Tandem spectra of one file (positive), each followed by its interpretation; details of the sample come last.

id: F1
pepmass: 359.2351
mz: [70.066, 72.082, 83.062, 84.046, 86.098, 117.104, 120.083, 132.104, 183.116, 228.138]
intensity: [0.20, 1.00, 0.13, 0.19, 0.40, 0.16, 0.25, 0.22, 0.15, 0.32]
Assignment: Low-mass fragments fit 84.046 C4H6NO+, 72.082 C4H10N+. Often a marker: 84.046 (glutamate or glutamine fragment); isomers are possible. Elutes at 224 s.

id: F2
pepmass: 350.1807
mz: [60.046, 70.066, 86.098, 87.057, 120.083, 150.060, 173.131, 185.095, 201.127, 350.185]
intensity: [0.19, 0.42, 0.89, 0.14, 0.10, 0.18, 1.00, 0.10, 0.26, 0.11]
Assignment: Low-mass fragments fit 70.066 C4H8N+, 60.046 C2H6NO+. Often a marker: 70.066 (proline immonium); isomers are possible. Elutes at 226 s.

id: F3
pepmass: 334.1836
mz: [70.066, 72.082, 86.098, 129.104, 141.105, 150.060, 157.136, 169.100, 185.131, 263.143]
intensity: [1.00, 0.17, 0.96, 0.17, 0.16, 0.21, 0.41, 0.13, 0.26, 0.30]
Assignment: Low-mass fragments fit 72.082 C4H10N+, 70.066 C4H8N+. Often a marker: 70.066 (proline immonium); isomers are possible. Elutes at 226 s.

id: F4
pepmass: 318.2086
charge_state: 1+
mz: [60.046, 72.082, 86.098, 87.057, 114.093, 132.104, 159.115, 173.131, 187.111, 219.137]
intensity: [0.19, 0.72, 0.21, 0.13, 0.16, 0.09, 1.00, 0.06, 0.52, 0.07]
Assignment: Low-mass fragments fit 72.082 C4H10N+, 60.046 C2H6NO+. Elutes at 227 s.

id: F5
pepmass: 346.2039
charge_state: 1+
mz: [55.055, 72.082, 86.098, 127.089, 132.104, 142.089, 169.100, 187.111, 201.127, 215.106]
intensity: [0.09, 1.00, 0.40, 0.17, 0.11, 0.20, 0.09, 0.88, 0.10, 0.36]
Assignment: Low-mass fragments fit 72.082 C4H10N+, 55.055 C4H7+. Elutes at 228 s.

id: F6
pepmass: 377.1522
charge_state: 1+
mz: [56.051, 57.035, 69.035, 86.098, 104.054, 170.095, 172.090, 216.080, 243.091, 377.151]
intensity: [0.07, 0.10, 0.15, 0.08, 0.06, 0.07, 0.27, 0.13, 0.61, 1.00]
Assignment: Candidate ion formulas, none certain: C19H25N2O4S+ 0.15. Low-mass fragments fit 69.035 C4H5O+, 57.035 C3H5O+, 56.051 C3H6N+. Elutes at 229 s.

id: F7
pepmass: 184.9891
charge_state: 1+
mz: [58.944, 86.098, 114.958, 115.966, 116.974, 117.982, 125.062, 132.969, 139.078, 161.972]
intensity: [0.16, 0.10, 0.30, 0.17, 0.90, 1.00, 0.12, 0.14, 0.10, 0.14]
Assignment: Reads as inorganic or metal-containing ion. Elutes at 229 s.

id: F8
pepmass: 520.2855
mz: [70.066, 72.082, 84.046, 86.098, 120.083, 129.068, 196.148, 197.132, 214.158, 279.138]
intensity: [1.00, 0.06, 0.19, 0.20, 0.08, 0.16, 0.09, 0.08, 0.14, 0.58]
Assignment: Low-mass fragments fit 72.082 C4H10N+, 70.066 C4H8N+. Often a marker: 70.066 (proline immonium); isomers are possible. Elutes at 230 s.

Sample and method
Source: Mus musculus
MS platform: Q Exactive
Study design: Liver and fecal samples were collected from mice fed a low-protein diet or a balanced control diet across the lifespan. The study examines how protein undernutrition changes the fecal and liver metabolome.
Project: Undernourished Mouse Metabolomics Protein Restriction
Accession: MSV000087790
